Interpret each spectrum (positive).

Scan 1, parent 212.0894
strong (>30%): 112.112 130.086 [C6H12NO2+ (loss of C2H3NaO2)] 130.124
medium (5-30%): 81.071 83.087 [C6H11+] 88.077 91.055 [C7H7+] 108.082 [C7H10N+] 111.082 [C7H11O+] 145.044 149.098 167.108 212.090 [C8H15NNaO4+ precursor]
weak (<5%): 155.072
Identity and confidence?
Tentative composition C8H15NNaO4+. Estimated probability 0.51. Elutes at 162 s.

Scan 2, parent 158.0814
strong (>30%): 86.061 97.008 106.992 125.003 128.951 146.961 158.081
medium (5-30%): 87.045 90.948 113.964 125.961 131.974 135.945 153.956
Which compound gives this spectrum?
Ion formula C7H12NO3+; adduct and structure open. Another ion of the same compound would help confirm this. Some main peaks are unassigned, so the spectrum may be mixed. Elutes at 163 s.

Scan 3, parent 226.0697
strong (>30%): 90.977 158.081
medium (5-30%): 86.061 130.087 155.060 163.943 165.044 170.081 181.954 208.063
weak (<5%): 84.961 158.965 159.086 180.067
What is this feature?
Tentative composition C10H12NO5+. This scan alone may not settle the call. Some main peaks are unassigned, so the spectrum may be mixed. Elutes at 165 s.

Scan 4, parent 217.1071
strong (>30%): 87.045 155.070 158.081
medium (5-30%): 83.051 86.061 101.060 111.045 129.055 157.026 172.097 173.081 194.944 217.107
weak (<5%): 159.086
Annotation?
Ion formula C10H17O5+; adduct and structure open. This scan alone may not settle the call. Elutes at 165 s.

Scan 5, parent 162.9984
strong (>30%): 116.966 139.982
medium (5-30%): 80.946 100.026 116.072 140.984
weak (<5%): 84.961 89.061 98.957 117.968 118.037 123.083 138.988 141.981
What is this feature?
Reads as inorganic or metal-containing ion. Estimated probability 0.80. Elutes at 166 s.

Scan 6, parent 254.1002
strong (>30%): 87.045 [C4H7O2+] 172.097 [C8H14NO3+ (loss of C2H3NaO2)]
medium (5-30%): 101.060 [C5H9O2+] 173.101 186.113 [C9H16NO3+ (loss of CHNaO2)] 194.082 [C10H12NO3+ (loss of H5NaO2)] 232.932 250.938 254.100 [C10H17NNaO5+ precursor]
weak (<5%): 84.961 86.061 176.940 204.935 213.926
Best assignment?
Tentatively 2-[acetyl(2-acetyloxyethyl)amino]ethyl acetate, CC(=O)OCCN(CCOC(C)=O)C(C)=O (C10H17NO5, [M+Na]+). Estimated probability 0.64. Elutes at 169 s.
Ranked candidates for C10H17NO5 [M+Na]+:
2-[acetyl(2-acetyloxyethyl)amino]ethyl acetate, CC(=O)OCCN(CCOC(C)=O)C(C)=O, p=64%
not listed, p=36%

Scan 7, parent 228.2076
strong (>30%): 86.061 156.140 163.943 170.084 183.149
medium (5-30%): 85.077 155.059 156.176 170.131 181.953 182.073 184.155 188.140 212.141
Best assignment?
Tentative composition C12H26N3O+. This scan alone may not settle the call. Elutes at 170 s.

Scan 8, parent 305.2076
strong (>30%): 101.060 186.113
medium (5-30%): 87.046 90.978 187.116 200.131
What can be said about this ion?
Tentative formulas, best first: C14H29N2O5+ (score 0.47, explains 62%). Elutes at 171 s.

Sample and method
Acquired on: Q-Exactive
Sample: method: Q-Exactive LC-MS/MS; run type: blank
Study: 3D-Maize I
Keywords: Maize, Metabolomics, LC-MS/MS
